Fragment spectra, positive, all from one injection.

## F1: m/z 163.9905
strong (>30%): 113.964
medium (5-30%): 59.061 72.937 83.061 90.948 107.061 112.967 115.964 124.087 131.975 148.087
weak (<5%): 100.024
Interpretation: Likely inorganic or metal-containing ion. Confidence 0.80. RT = 501 s

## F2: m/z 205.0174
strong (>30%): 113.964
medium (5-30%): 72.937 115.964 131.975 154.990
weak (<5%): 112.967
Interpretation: Likely inorganic or metal-containing ion. Confidence 0.80. RT = 501 s

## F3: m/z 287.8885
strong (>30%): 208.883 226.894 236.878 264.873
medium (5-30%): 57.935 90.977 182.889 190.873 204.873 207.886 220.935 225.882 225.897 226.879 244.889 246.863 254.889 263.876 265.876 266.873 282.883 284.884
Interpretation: Likely inorganic or metal-containing ion. Confidence 0.80. RT = 502 s

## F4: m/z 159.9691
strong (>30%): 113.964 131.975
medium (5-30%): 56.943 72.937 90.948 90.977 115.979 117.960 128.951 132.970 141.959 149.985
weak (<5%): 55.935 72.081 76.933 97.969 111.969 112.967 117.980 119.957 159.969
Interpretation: Likely inorganic or metal-containing ion. Confidence 0.80. RT = 502 s

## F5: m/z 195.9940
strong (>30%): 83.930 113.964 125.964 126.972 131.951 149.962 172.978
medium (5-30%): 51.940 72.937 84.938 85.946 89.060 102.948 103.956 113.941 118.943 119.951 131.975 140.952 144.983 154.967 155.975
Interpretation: Likely inorganic or metal-containing ion. Confidence 0.80. RT = 503 s

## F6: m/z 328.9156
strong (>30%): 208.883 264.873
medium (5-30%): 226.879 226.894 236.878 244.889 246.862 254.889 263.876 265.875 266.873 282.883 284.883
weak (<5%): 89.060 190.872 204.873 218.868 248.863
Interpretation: Likely inorganic or metal-containing ion. Confidence 0.80. RT = 503 s

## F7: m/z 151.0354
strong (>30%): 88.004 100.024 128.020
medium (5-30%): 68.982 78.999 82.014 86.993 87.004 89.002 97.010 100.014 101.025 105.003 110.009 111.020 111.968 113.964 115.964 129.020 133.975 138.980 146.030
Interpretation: Likely magnesium adduct ion: MgC5H7N2O2+. A better scan would help confirm this. Confidence 0.77. RT = 503 s

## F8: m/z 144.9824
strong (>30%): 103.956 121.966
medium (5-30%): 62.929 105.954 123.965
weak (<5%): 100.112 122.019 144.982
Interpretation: Likely inorganic or metal-containing ion. Confidence 0.80. RT = 504 s

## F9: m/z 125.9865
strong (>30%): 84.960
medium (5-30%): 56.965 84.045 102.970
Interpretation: Likely calcium adduct ion: CaC3H4NO2+. Confidence 0.65. RT = 504 s

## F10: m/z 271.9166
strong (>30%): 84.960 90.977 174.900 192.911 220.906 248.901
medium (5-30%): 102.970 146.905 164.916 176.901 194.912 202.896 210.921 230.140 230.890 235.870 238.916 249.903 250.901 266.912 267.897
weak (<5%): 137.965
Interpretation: Likely inorganic or metal-containing ion. Confidence 0.80. RT = 505 s

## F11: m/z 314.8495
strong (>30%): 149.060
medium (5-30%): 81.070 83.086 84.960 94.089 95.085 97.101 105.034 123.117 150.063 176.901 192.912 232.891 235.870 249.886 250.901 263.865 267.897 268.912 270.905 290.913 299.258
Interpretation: Likely inorganic or metal-containing ion. A better scan would help confirm this. Confidence 0.78. RT = 505 s

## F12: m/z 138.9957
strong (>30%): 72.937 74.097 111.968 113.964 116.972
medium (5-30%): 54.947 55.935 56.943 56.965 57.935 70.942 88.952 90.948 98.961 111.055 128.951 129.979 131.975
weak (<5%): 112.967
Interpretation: Likely inorganic or metal-containing ion. Confidence 0.80. RT = 508 s

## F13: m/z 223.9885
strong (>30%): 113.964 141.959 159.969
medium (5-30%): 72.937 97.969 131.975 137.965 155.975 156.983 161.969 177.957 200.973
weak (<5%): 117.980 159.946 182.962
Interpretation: Likely inorganic or metal-containing ion. Confidence 0.80. RT = 509 s

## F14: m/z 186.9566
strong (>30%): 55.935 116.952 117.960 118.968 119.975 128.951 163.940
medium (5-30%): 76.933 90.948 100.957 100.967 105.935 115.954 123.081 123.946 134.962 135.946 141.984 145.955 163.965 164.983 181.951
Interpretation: Likely inorganic or metal-containing ion. Confidence 0.80. RT = 510 s

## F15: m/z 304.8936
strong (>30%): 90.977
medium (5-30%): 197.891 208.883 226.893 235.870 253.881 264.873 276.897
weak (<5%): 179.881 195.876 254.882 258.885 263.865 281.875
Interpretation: Likely inorganic or metal-containing ion. Confidence 0.80. RT = 511 s

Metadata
Instrument: Q Exactive
Study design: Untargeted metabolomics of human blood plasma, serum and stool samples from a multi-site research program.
This injection: run type: blank
Project: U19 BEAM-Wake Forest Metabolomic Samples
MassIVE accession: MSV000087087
